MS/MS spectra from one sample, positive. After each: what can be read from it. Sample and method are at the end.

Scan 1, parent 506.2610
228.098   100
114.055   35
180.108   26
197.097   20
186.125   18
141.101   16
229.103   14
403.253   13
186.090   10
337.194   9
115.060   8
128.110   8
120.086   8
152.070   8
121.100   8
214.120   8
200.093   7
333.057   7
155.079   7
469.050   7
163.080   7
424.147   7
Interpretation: Likely formula C24H35N5O7 ([M+H]+, ion C24H36N5O7+). Class: Carboxylic acids and derivatives. Another ion of the same compound would help confirm this. Retention time: 3.7 min.
Assigned peaks: 114.055 C5H8NO2+; 186.125 C8H16N3O2+; 197.097 C14H13O+; 214.120 C9H16N3O3+; 228.098 C9H14N3O4+; 337.194 C21H25N2O2+

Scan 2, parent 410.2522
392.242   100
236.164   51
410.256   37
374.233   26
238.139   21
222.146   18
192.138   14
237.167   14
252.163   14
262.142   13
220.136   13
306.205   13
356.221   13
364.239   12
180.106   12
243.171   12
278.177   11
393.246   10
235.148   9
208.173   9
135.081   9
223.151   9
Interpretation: Tentative composition C22H36NO6+. Retention time: 4.3 min.
Assigned peaks: 135.081 C9H11O+; 192.138 C12H18NO+; 236.164 C14H22NO2+; 278.177 C16H24NO3+; 374.233 C22H32NO4+ (2 H2O lost); 392.242 C22H34NO5+ (H2O lost); 410.256 C22H36NO6+ (precursor)

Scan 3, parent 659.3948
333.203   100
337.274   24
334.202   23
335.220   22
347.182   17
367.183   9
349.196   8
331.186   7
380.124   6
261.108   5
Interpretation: Tentative composition C42H51N4O3+. Retention time: 5.3 min.

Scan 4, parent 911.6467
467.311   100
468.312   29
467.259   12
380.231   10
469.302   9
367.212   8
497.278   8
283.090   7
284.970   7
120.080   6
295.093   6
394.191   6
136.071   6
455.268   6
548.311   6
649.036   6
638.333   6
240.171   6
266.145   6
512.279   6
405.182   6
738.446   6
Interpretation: Tentative composition C50H92N2O10P+. Retention time: 6.7 min.
Assigned peaks: 120.080 C8H10N+; 367.212 C20H31O6+; 512.279 C26H43NO7P+

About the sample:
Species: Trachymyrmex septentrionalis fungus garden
Acquired on: maXis
Sample metadata: extract: dichloromethane:methanol 2:1; material: fungus garden; method: C18 reversed phase, ESI positive, maXis Q-TOF
Study: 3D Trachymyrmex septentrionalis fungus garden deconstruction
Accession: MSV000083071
